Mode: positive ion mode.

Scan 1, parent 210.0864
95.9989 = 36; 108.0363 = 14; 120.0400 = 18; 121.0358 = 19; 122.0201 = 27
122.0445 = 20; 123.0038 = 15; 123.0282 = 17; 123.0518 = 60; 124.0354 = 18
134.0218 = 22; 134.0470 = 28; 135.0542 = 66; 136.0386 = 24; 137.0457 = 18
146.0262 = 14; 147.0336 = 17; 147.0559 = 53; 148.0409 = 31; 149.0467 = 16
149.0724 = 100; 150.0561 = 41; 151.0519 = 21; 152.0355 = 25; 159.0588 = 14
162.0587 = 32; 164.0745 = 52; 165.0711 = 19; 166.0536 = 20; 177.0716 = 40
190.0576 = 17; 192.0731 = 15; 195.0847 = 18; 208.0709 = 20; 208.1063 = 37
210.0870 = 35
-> Losses from the precursor: C2H5NO2 to 135.0542. Retention time: 62 s.

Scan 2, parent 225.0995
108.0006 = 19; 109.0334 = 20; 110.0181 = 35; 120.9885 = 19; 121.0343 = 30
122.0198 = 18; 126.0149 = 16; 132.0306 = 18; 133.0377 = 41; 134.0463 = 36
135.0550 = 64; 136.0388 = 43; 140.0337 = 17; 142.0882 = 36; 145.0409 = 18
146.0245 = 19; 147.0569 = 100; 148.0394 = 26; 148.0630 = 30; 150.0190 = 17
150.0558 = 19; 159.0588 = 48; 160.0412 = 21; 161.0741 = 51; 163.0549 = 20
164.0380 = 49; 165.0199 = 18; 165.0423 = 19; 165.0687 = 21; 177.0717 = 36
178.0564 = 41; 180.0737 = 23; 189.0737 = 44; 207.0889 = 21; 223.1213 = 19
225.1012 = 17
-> Losses from the precursor: H2O to 207.0889. Low-mass fragments fit 140.0337 C6H6NO3+. Retention time: 64 s.

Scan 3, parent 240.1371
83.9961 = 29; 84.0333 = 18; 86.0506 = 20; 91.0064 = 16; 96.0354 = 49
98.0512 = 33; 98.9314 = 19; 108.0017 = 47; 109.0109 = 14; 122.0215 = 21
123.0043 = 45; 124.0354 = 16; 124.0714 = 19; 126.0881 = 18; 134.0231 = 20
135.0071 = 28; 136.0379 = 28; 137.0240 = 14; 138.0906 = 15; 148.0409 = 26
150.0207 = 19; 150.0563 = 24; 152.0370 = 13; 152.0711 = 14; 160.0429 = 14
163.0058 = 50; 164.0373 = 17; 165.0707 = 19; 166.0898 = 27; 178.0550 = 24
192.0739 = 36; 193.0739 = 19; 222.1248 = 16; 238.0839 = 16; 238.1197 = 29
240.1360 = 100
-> Losses from the precursor: H2O to 222.1248. Retention time: 67 s.

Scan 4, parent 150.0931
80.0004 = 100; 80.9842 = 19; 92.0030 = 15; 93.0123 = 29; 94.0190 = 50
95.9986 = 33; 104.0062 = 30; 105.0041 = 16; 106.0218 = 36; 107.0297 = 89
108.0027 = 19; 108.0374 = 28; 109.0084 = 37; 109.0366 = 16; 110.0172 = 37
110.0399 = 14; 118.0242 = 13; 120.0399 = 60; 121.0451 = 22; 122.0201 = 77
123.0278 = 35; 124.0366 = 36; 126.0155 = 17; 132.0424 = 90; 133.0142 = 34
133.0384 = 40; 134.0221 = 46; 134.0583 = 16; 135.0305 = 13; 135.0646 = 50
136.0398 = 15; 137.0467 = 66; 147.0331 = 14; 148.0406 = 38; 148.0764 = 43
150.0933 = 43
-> Tentative composition C9H12NO+. A better scan would help confirm this. Much of the strong signal is not assigned to this ion. Retention time: 69 s.

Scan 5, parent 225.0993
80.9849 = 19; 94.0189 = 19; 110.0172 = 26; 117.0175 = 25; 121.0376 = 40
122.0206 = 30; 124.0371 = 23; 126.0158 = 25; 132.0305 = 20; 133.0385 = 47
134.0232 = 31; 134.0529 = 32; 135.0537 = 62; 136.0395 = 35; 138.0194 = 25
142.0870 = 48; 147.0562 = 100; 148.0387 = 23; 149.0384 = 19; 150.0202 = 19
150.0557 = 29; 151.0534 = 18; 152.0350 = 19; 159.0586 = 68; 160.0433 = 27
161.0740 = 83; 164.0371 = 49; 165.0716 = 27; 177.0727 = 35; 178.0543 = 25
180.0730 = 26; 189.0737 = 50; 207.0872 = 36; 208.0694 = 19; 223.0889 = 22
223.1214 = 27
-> Losses from the precursor: H2O to 207.0872. Low-mass fragments fit 142.0870 C7H12NO2+. Retention time: 69 s.

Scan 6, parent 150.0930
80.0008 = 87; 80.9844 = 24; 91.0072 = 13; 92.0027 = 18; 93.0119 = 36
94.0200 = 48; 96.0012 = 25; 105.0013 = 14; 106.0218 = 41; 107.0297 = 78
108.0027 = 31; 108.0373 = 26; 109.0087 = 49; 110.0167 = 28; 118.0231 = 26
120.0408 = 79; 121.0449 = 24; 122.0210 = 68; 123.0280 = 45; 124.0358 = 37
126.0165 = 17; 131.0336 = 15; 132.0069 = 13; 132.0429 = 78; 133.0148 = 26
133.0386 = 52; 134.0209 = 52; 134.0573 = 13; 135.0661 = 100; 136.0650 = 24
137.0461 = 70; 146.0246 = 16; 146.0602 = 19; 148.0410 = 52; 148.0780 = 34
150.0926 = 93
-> Tentative composition C9H12NO+. A better scan would help confirm this. Much of the strong signal is not assigned to this ion. Retention time: 70 s.

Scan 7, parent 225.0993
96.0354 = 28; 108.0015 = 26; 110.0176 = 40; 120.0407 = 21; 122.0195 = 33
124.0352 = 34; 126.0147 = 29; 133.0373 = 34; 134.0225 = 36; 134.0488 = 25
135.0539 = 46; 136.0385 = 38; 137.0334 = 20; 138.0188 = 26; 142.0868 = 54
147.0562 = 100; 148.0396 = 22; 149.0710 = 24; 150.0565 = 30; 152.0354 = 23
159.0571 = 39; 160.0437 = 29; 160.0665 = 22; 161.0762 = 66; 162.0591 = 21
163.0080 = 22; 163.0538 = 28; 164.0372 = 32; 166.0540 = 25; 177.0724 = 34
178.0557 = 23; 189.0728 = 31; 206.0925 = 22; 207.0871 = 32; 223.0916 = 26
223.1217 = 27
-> Losses from the precursor: H2O to 207.0871. Low-mass fragments fit 142.0868 C7H12NO2+. Retention time: 71 s.

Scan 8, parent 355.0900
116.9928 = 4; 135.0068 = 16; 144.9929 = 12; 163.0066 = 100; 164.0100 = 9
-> Candidate ion formulas, none certain: C11H20N2O9P+ (score 0.15, explains 96%). Retention time: 72 s.

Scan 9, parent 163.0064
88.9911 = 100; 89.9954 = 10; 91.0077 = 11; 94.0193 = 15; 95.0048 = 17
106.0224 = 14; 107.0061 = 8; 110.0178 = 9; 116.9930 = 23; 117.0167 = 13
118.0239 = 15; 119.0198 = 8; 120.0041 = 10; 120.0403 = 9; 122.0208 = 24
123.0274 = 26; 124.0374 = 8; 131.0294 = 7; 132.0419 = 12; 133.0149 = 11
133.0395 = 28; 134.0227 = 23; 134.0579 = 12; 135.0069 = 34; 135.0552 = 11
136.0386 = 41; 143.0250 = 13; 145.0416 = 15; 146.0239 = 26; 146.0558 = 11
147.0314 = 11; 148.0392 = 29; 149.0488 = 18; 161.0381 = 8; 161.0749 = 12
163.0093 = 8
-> Reads as metal adduct ion. Retention time: 72 s.

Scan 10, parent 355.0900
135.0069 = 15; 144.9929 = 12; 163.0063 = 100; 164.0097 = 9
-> Candidate ion formulas, none certain: C16H14F3N2O4+ (score 0.11, explains 96%); C11H20N2O9P+ (score 0.10, explains 96%). Retention time: 74 s.

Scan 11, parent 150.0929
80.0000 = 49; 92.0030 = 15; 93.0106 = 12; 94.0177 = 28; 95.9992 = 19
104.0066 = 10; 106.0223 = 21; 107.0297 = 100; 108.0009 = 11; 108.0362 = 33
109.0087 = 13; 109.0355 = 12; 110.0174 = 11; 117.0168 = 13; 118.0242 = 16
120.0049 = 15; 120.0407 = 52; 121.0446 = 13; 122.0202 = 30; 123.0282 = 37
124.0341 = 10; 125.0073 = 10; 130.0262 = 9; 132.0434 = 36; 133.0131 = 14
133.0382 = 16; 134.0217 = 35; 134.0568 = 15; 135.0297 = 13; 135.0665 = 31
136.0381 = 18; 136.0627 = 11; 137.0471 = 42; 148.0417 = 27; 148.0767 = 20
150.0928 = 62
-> Tentative composition C9H12NO+. A better scan would help confirm this. Much of the strong signal is not assigned to this ion. Retention time: 75 s.

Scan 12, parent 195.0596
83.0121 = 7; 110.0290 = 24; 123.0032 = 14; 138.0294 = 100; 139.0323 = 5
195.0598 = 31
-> No confident match or formula. Retention time: 78 s.

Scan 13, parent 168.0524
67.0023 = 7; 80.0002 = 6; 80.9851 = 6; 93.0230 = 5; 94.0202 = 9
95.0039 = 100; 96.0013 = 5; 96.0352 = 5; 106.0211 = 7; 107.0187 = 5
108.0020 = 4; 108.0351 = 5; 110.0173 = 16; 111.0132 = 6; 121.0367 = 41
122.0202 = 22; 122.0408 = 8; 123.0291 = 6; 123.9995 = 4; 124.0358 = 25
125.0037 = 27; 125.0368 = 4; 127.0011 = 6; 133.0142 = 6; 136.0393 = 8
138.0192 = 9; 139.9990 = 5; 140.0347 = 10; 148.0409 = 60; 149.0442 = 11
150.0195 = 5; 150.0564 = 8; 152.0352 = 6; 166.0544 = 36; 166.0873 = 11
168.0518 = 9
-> Low-mass fragments fit 140.0347 C6H6NO3+. Retention time: 78 s.

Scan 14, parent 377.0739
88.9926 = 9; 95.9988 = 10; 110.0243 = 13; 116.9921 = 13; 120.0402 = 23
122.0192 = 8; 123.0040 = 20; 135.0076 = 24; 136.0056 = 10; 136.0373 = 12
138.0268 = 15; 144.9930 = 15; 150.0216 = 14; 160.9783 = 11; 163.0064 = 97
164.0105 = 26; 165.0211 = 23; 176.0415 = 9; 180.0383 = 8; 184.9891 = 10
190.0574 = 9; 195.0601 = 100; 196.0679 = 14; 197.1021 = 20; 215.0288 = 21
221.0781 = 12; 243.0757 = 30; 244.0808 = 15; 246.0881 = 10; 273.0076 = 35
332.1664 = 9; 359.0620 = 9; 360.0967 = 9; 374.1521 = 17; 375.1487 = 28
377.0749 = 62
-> Low-mass fragments fit 110.0243 C5H4NO2+. Candidate ion formulas, none certain: C13H18N2O9P+ (score 0.15, explains 86%). Retention time: 95 s.

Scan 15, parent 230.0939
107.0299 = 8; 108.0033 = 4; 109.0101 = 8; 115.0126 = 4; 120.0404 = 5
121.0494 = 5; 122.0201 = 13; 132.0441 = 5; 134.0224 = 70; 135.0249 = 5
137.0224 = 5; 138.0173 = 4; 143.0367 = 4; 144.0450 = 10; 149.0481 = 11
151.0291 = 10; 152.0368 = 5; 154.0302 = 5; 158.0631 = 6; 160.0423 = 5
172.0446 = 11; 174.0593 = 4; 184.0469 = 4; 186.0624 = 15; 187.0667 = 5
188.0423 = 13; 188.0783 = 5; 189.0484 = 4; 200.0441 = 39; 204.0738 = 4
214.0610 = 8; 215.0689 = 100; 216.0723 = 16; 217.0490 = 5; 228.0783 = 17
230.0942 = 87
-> Tentative composition C12H12N3O2+. Retention time: 97 s.

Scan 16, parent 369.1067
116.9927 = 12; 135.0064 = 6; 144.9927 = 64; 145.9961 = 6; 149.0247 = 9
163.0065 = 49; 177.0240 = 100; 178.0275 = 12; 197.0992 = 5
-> Candidate ion formulas, none certain: C17H16F3N2O4+ (score 0.15, explains 89%). Retention time: 103 s.

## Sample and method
Acquired on: impact HD
Run details: extract: 50% methanol in water; time: day 7; run type: medium control; material: ground coffee culture extract
Study: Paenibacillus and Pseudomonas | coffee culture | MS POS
